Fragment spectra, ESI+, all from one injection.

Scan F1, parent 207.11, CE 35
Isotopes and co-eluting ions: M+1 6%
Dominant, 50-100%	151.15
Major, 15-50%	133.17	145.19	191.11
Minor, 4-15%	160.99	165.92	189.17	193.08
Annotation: Tentative composition C11H15N2O2+. Another ion of the same compound would help confirm this. Elutes at 15.0 min.

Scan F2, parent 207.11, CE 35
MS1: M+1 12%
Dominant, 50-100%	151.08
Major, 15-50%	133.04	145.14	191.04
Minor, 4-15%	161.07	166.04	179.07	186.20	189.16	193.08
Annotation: Tentative composition C11H15N2O2+. Another ion of the same compound would help confirm this. Elutes at 14.9 min.

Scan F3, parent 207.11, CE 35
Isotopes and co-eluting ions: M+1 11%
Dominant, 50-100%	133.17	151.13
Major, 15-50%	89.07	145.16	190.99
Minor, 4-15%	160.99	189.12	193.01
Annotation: Composition C11H15N2O2+; not identified further. Another ion of the same compound would help confirm this. Elutes at 15.0 min.

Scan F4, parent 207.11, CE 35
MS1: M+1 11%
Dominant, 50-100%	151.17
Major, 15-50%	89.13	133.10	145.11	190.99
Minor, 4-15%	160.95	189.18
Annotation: Tentative composition C11H15N2O2+. Another ion of the same compound would help confirm this. Elutes at 14.9 min.

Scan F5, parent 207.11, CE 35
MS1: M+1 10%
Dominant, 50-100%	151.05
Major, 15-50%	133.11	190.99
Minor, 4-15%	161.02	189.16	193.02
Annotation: Composition C11H15N2O2+; not identified further. Another ion of the same compound would help confirm this. Elutes at 15.0 min.

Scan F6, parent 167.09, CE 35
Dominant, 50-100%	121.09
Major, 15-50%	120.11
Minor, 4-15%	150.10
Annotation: Tentative composition C9H12NO2+. What was isolated is the M+1 isotope of that ion. Elutes at 14.9 min.

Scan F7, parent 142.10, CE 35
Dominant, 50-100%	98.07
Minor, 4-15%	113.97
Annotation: Tentative composition C6H12N3O+. A better scan would help confirm this. Elutes at 15.0 min.

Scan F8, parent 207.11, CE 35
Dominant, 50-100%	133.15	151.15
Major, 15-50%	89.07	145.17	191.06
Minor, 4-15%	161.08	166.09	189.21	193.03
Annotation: Tentative composition C11H15N2O2+. Another ion of the same compound would help confirm this. Elutes at 15.0 min.

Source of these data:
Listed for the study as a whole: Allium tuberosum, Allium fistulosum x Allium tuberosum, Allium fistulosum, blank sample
Instrument: LTQ-FT (Thermo Fisher Scientific)
Sample: cultivar: Nissatonegi; tissue: leaf; organism: Allium fistulosum
Data set: Comaparaive metabolite analysis of three Allium species
Repository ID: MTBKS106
